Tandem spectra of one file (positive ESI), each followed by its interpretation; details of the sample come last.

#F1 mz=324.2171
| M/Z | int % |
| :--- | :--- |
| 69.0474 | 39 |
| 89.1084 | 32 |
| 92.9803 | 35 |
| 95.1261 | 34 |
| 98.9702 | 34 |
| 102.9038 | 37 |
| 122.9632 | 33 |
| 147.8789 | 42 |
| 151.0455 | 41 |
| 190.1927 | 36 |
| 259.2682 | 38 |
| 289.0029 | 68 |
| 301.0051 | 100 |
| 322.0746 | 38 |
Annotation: The ion is C18H30NO4+. This scan alone may not settle the call. It comes off at 457 s.

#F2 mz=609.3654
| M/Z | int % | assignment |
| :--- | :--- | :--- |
| 359.1956 | 29 | C20H27N2O4+ |
| 360.1989 | 20 | C15H28N4O6+• |
| 361.2016 | 3 |  |
| 484.2791 | 85 | C27H38N3O5+ |
| 485.2822 | 100 |  |
| 486.2850 | 18 |  |
| 609.3626 | 13 | C34H49N4O6+ (precursor) |
Annotation: Ion formula probably C34H49N4O6+. (p = 0.66). It comes off at 451 s.

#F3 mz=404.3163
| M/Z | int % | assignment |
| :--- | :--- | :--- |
| 88.0751 | 5 | C4H10NO+ |
| 115.0750 | 6 | C6H11O2+ |
| 125.0955 | 9 | C8H13O+ |
| 145.1008 | 7 | C11H13+ |
| 147.1162 | 6 | C11H15+ |
| 149.1318 | 6 | C11H17+ |
| 161.1319 | 4 | C12H17+ |
| 163.1473 | 7 | C12H19+ |
| 199.1476 | 7 | C15H19+ |
| 201.1632 | 5 | C15H21+ |
| 213.1632 | 7 | C16H21+ |
| 215.1789 | 15 | C16H23+ |
| 227.1423 | 17 |  |
| 227.1776 | 4 | C17H23+ |
| 241.1587 | 6 |  |
| 245.1528 | 33 | C16H21O2+ |
| 255.1736 | 4 |  |
| 259.1683 | 6 | C17H23O2+ |
| 273.1834 | 4 | C18H25O2+ |
| 309.2567 | 88 | C23H33+ (loss of C2H9NO3) |
| 319.2410 | 14 | C24H31+ (loss of CH11NO3) |
| 337.2516 | 80 | C24H33O+ (loss of CH9NO2) |
| 355.2621 | 100 | C24H35O2+ (loss of CH7NO) |
| 369.2776 | 47 | C25H37O2+ (loss of H2O + NH3) |
| 372.2885 | 30 | C24H38NO2+ (loss of CH4O) |
| 386.3045 | 4 | C25H40NO2+ (loss of H2O) |
| 387.2892 | 4 |  |
| 404.3169 | 24 | C25H42NO3+ (precursor) |
Annotation: [M+H]+ of C25H41NO3; a weak lead is COC(=O)CCC(C)C1CCC2C3CCC4CC(N)CCC4(C)C3CC(=O)C12C or something close to it. Class: Steroids and steroid derivatives. (p = 0.51). It comes off at 499 s.
Structure candidates, most likely first: COC(=O)CCC(C)C1CCC2C3CCC4CC(N)CCC4(C)C3CC(=O)C12C as [M+H]+ (37%); COC(=O)CCC(C)C1CCC2C3CCC4CCCCC4(C)C3=CC(=O)C12C as [M+NH4]+ (9%); not listed (54%)

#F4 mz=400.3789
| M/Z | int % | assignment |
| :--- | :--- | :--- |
| 311.2937 | 100 | C20H39O2+ (loss of C4H11NO) |
| 312.2970 | 29 |  |
| 400.3776 | 24 | C24H50NO3+ (precursor) |
Annotation: [M]+ of C24H50NO3; a weak lead is 2-hydroxyethyl-dimethyl-(2-octadecanoyloxyethyl)azanium, CCCCCCCCCCCCCCCCCC(=O)OCC[N+](C)(C)CCO or something close to it. (p = 0.59). It comes off at 587 s.
Structure candidates for C24H50NO3 [M]+, most likely first: 2-hydroxyethyl-dimethyl-(2-octadecanoyloxyethyl)azanium, CCCCCCCCCCCCCCCCCC(=O)OCC[N+](C)(C)CCO (59%); not listed (41%)

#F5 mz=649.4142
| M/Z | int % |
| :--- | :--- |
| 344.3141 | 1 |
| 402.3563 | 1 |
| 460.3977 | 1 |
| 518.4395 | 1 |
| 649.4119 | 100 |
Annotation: The ion is C31H62NaO12+. This ion alone may not settle the call. It comes off at 546 s.

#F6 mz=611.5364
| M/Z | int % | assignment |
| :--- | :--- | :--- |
| 70.0647 | 18 | C4H8N+ |
| 97.1008 | 2 |  |
| 109.1008 | 3 |  |
| 115.0860 | 100 | C5H11N2O+ |
| 116.0702 | 3 |  |
| 130.0855 | 20 | C6H12NO2+ |
| 135.1164 | 3 |  |
| 141.0652 | 3 |  |
| 147.1122 | 9 | C6H15N2O2+ |
| 157.0959 | 2 |  |
| 173.0912 | 10 | C7H13N2O3+ |
| 237.2203 | 4 |  |
| 319.2718 | 7 |  |
| 333.2889 | 9 | C21H37N2O+ |
| 337.2838 | 22 | C20H37N2O2+ |
| 351.2993 | 34 | C21H39N2O2+ |
| 352.2836 | 37 | C21H38NO3+ |
| 355.2932 | 8 | C20H39N2O3+ |
| 357.3110 | 7 |  |
| 365.3151 | 6 | C22H41N2O2+ |
| 366.2973 | 9 |  |
| 369.3098 | 43 | C21H41N2O3+ |
| 370.2923 | 4 |  |
| 371.3248 | 11 | C21H43N2O3+ |
| 383.3257 | 9 | C22H43N2O3+ |
| 387.3206 | 13 | C21H43N2O4+ |
| 401.3343 | 3 |  |
| 611.5327 | 3 | C36H71N2O5+ (precursor) |
Annotation: [M+H]+ of C36H70N2O5; a weak lead is 5-amino-2-(7-octadecanoyloxytridecanoylamino)pentanoic acid, CCCCCCCCCCCCCCCCCC(=O)OC(CCCCCC)CCCCCC(=O)NC(CCCN)C(=O)O or something close to it. Class: Carboxylic acids and derivatives. (p = 0.52). It comes off at 637 s.

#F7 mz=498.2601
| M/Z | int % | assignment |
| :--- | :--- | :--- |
| 101.0593 | 3 |  |
| 110.0712 | 4 |  |
| 126.0909 | 3 |  |
| 145.0850 | 2 |  |
| 156.0764 | 16 | C6H10N3O2+ |
| 158.1171 | 34 | C8H16NO2+ |
| 180.1012 | 3 |  |
| 194.1174 | 4 |  |
| 293.2093 | 2 |  |
| 359.1587 | 2 |  |
| 373.1741 | 13 | C20H25N2O5+ |
| 373.2112 | 100 | C21H29N2O4+ |
| 452.3116 | 10 |  |
| 454.3247 | 4 |  |
| 479.9968 | 3 |  |
| 480.2982 | 4 |  |
Annotation: Likely formula C27H35N3O6 ([M+H]+, ion C27H36N3O6+). This scan alone may not settle the call. (p = 0.81). It comes off at 459 s.

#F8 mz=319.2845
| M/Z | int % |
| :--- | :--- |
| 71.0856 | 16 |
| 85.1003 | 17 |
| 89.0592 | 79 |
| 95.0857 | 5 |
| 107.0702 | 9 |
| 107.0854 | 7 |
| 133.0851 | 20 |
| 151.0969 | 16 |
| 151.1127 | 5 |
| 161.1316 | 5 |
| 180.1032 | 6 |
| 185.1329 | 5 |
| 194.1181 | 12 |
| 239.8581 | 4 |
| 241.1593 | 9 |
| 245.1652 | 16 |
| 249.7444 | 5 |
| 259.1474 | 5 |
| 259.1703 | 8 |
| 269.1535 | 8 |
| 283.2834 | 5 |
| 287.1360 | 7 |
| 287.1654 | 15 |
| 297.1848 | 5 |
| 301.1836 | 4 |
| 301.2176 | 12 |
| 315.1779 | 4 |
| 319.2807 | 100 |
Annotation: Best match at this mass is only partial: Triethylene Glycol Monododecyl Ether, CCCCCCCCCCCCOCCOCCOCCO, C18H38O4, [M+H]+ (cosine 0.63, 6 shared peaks). Candidate ion formulas, none certain: C18H39O4+, score 0.45. Low-mass fragments fit 151.0969 C7H11N4+, 133.0851 C6H13O3+, 107.0854 C8H11+, 107.0702 C4H11O3+, 89.0592 C4H9O2+, 71.0856 C5H11+. Commonly read as 133.0851 (polyethylene glycol unit), 89.0592 (polyethylene glycol unit), though other structures fit. It comes off at 534 s.

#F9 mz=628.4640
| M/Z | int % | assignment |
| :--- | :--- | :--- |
| 57.0696 | 5 | C4H9+ |
| 59.0489 | 4 | C3H7O+ |
| 71.0849 | 7 | C5H11+ |
| 85.1007 | 8 | C6H13+ |
| 89.0590 | 15 | C4H9O2+ |
| 115.0855 | 4 |  |
| 117.0539 | 100 | C5H9O3+ |
| 117.0897 | 4 |  |
| 133.0853 | 7 | C6H13O3+ |
| 161.0800 | 9 | C7H13O4+ |
| 177.1102 | 3 |  |
| 356.2957 | 2 |  |
Annotation: [M+NH4]+ of C31H62O11; a weak lead is CCCCCCCCCCCCOCCOCCOCCOCCOCCOCCOCCOCCOCC(=O)OC or something close to it. Class: Carboxylic acids and derivatives. (p = 0.64). It comes off at 625 s.
Structure candidates for C31H62O11 [M+NH4]+, most likely first: CCCCCCCCCCCCOCCOCCOCCOCCOCCOCCOCCOCCOCC(=O)OC (64%); not listed (36%)

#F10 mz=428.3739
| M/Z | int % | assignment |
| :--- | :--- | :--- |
| 309.2784 | 100 | C20H37O2+ |
| 310.2816 | 33 |  |
| 311.2848 | 3 |  |
| 428.3725 | 15 | C25H50NO4+ (precursor) |
Annotation: [M]+ of C25H50NO4; a weak lead is CCCCCCCCC=CCCCCCCCC(=O)OCC[N+](C)(CCO)CCO or something close to it. (p = 0.59). It comes off at 568 s.
Structure candidates for C25H50NO4 [M]+, most likely first: CCCCCCCCC=CCCCCCCCC(=O)OCC[N+](C)(CCO)CCO (59%); not listed (41%)

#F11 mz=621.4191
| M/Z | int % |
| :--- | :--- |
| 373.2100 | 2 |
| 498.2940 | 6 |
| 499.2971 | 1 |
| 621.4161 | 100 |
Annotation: The ion is C30H62NaO11+. This ion alone may not settle the call. It comes off at 496 s.

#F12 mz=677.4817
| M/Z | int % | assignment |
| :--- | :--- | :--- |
| 309.2805 | 1 |  |
| 311.2941 | 1 | C20H39O2+ |
| 677.4778 | 100 | C34H70NaO11+ (precursor) |
Annotation: [M+Na]+ of C34H70O11; a weak lead is CCCCCCCCCCCCCCOCCOCCOCCOCCOCCOCCOCCOCCOCCOCCO or something close to it. Class: Organooxygen compounds. This ion alone may not settle the call. (p = 0.55). It comes off at 638 s.

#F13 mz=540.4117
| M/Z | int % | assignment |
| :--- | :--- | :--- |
| 57.0696 | 4 | C4H9+ |
| 59.0488 | 5 | C3H7O+ |
| 71.0851 | 10 | C5H11+ |
| 85.1008 | 7 | C6H13+ |
| 89.0592 | 14 | C4H9O2+ |
| 103.0749 | 2 |  |
| 117.0542 | 100 | C5H9O3+ |
| 117.0907 | 2 |  |
| 133.0855 | 10 | C6H13O3+ |
| 161.0803 | 11 | C7H13O4+ |
| 177.1112 | 3 |  |
Annotation: [M+NH4]+ of C27H54O9; probably CCCCCCCCCCCCOCCOCCOCCOCCOCCOCCOCC(=O)OC or a near isomer. Class: Carboxylic acids and derivatives. (p = 0.75). It comes off at 629 s.
Structure candidates for C27H54O9 [M+NH4]+, most likely first: CCCCCCCCCCCCOCCOCCOCCOCCOCCOCCOCC(=O)OC (75%); not listed (25%)

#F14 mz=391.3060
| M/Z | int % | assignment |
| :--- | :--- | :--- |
| 53.9693 | 2 |  |
| 57.0694 | 15 | C4H9+ |
| 59.0491 | 5 | C3H7O+ |
| 69.0697 | 3 |  |
| 71.0851 | 39 | C5H11+ |
| 83.0849 | 4 | C6H11+ |
| 85.1007 | 32 | C6H13+ |
| 89.0591 | 100 |  |
| 101.8524 | 2 |  |
| 103.0602 | 2 |  |
| 107.0698 | 16 | C4H11O3+ |
| 117.0542 | 25 | C5H9O3+ |
| 123.1159 | 2 |  |
| 129.8567 | 3 |  |
| 133.0853 | 65 |  |
| 151.0959 | 13 | C6H15O4+ |
| 160.1787 | 4 |  |
| 177.1115 | 9 |  |
| 195.1221 | 28 | C8H19O5+ |
| 282.6869 | 3 |  |
| 309.2198 | 3 |  |
| 359.2576 | 6 |  |
| 383.9955 | 5 |  |
Annotation: Ion formula probably C21H43O6+. (p = 0.66). It comes off at 634 s.

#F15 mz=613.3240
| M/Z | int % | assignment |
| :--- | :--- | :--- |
| 126.0908 | 3 |  |
| 166.1223 | 3 |  |
| 194.1169 | 90 | C11H16NO2+ |
| 245.0915 | 3 |  |
| 263.1016 | 9 | C13H15N2O4+ |
| 277.1179 | 10 | C14H17N2O4+ |
| 287.1388 | 3 |  |
| 295.1282 | 21 | C14H19N2O5+ |
| 313.1169 | 11 | C17H17N2O4+ |
| 331.1279 | 32 | C17H19N2O5+ |
| 345.1430 | 24 | C18H21N2O5+ |
| 347.1230 | 5 | C17H19N2O6+ |
| 348.1312 | 4 |  |
| 363.1538 | 100 | C18H23N2O6+ |
| 375.1901 | 4 |  |
| 396.1891 | 3 |  |
| 402.2008 | 5 | C21H28N3O5+ |
| 412.2213 | 5 | C23H30N3O4+ |
| 420.2119 | 11 | C21H30N3O6+ |
| 438.1999 | 17 | C24H28N3O5+ |
| 439.1825 | 3 |  |
| 443.2155 | 4 |  |
| 456.2094 | 14 |  |
| 470.2255 | 20 | C25H32N3O6+ |
| 471.2110 | 6 | C25H31N2O7+ |
| 488.2370 | 40 | C25H34N3O7+ |
| 595.3137 | 5 |  |
| 613.3317 | 29 |  |
Annotation: Likely formula C32H44N4O8 ([M+H]+, ion C32H45N4O8+). (p = 0.86). It comes off at 431 s.

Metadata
Source given for the study: environmental samples
Mass spectrometer: LTQ Orbitrap Elite
Study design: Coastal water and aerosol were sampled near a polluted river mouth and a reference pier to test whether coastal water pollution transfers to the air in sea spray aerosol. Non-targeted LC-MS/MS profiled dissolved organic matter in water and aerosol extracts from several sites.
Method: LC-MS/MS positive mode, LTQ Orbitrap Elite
Latitude and longitude as deposited: 32.55 N, 117.08 W
Material: seawater or river water
Setting: river water (Tijuana River)
Site: Tijuana River
Extract: PPL solid-phase extraction
Study: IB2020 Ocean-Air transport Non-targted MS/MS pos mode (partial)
